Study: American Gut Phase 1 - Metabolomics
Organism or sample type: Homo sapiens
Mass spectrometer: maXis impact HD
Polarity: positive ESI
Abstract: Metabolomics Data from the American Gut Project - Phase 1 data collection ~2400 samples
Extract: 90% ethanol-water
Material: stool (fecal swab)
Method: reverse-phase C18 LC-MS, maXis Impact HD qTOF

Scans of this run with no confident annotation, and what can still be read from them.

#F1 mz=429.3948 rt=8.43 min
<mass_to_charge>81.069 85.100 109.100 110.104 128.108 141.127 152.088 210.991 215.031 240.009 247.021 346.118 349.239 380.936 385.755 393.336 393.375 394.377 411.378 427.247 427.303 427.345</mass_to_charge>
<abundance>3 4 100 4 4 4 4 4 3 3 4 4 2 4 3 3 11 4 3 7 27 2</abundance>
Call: Tentative composition C26H53O4+. This scan alone may not settle the call.

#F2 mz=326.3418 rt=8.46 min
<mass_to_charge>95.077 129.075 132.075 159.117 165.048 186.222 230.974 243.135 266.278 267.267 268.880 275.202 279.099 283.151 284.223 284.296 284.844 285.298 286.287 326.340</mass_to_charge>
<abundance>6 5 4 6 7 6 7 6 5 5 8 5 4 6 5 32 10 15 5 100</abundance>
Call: Mass differences fit C3H9N to 267.267. Ion formula C21H44NO+; adduct and structure open. This scan alone may not settle the call.

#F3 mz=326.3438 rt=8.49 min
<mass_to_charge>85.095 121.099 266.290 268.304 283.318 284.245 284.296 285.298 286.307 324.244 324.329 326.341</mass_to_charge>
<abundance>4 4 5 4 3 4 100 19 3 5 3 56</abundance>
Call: Mass differences fit C3H6 to 284.296. Tentative composition C21H44NO+. This scan alone may not settle the call.
